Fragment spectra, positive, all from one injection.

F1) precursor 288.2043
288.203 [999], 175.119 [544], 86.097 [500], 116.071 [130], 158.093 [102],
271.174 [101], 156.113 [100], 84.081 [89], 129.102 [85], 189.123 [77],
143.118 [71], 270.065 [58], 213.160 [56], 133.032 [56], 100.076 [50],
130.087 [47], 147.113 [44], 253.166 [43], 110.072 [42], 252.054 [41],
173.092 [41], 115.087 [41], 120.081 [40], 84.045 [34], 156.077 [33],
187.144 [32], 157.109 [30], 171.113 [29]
Likely isoleucylarginine, CCC(C)C(N)C(=O)NC(CCCN=C(N)N)C(=O)O or a close isomer (C12H25N5O3, [M+H]+). Class: Carboxylic acids and derivatives. (p = 0.75). Retention 0.4 min.
Chance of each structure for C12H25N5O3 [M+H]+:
  LR dipeptide, CC(C)CC(N)C(=O)NC(CCCN=C(N)N)C(=O)O, p=24%
  isoleucylarginine, CCC(C)C(N)C(=O)NC(CCCN=C(N)N)C(=O)O, p=13%
  not listed, p=63%
Assigned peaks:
  84.045 = C4H6NO+
  84.081 = C5H10N+
  86.097 = C5H12N+
  100.076 = C5H10NO+ (C7H16N4O2 lost)
  110.072 = C5H8N3+ (C7H18N2O3 lost)
  115.087 = C5H11N2O+ (C7H15N3O2 lost)
  116.071 = C5H10NO2+ (C7H16N4O lost)
  120.081 = C8H10N+ (C4H16N4O3 lost)
  129.102 = C6H13N2O+ (C6H13N3O2 lost)
  130.087 = C6H12NO2+ (C6H14N4O lost)
  143.118 = C7H15N2O+ (C5H11N3O2 lost)
  147.113 = C6H15N2O2+ (C6H11N3O lost)
  156.077 = C6H10N3O2+ (C6H16N2O lost)
  156.113 = C7H14N3O+ (C5H12N2O2 lost)
  157.109 = C6H13N4O+ (C6H13NO2 lost)
  158.093 = C6H12N3O2+ (C6H14N2O lost)
  171.113 = C8H15N2O2+ (C4H11N3O lost)
  173.092 = C7H13N2O3+ (C5H13N3 lost)
  175.119 = C6H15N4O2+ (C6H11NO lost)
  187.144 = C9H19N2O2+ (C3H7N3O lost)
  189.123 = C8H17N2O3+ (C4H9N3 lost)
  213.160 = C11H21N2O2+ (CH5N3O lost)
  253.166 = C12H21N4O2+ (H2O + NH3 lost)
  288.203 = precursor

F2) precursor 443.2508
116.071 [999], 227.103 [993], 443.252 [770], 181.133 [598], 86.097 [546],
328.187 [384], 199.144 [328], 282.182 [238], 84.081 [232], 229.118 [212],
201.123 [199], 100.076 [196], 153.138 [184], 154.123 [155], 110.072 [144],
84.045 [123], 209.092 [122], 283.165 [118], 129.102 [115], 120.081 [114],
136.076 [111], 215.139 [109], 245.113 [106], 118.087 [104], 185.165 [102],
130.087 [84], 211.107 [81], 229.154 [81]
Ion C20H35N4O7+, likely [M+H]+ of C20H34N4O7; structure open. (p = 0.79). Retention 0.3 min.
Assigned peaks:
  84.045 = C4H6NO+
  84.081 = C5H10N+
  86.097 = C5H12N+
  100.076 = C5H10NO+
  110.072 = C5H8N3+
  116.071 = C5H10NO2+
  118.087 = C5H12NO2+
  120.081 = C8H10N+
  129.102 = C6H13N2O+
  130.087 = C6H12NO2+
  136.076 = C8H10NO+
  153.138 = C9H17N2+
  154.123 = C9H16NO+
  181.133 = C10H17N2O+
  185.165 = C10H21N2O+
  199.144 = C10H19N2O2+
  201.123 = C9H17N2O3+
  209.092 = C10H13N2O3+
  211.107 = C10H15N2O3+
  215.139 = C10H19N2O3+
  227.103 = C10H15N2O4+
  229.118 = C10H17N2O4+
  245.113 = C10H17N2O5+ (C10H18N2O2 lost)
  282.182 = C14H24N3O3+ (C6H11NO4 lost)
  283.165 = C14H23N2O4+ (C6H12N2O3 lost)
  328.187 = C15H26N3O5+ (C5H9NO2 lost)
  443.252 = precursor

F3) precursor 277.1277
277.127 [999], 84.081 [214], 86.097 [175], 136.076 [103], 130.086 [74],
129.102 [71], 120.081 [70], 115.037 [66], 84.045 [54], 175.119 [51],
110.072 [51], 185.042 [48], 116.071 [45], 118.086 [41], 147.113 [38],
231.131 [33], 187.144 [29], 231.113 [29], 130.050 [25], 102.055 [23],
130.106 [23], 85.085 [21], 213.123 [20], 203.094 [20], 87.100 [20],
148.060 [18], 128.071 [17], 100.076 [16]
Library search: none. No formula scored well. Low-mass fragments fit 147.113 C6H15N2O2+, 136.076 C8H10NO+, 130.086 C6H12NO2+, 130.050 C5H8NO3+, 129.102 C6H13N2O+, 128.071 C6H10NO2+, 120.081 C8H10N+, 118.086 C5H12NO2+, 116.071 C5H10NO2+, 110.072 C5H8N3+, 102.055 C4H8NO2+, 100.076 C5H10NO+, 86.097 C5H12N+, 84.081 C5H10N+, 84.045 C4H6NO+. Commonly read as 136.076 (tyrosine immonium), 120.081 (phenylalanine immonium), 110.072 (histidine immonium), though other structures fit. Retention 0.3 min.

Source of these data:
Organism or sample type: Mus musculus
MS platform: Q Exactive
Extract: methanol-water (4:1)
Health: healthy
Material: feces
Time: day 61
Treatment: iron-deficient diet
Method: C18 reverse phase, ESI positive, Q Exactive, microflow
Project: 09182020 Mouse diet study microflow
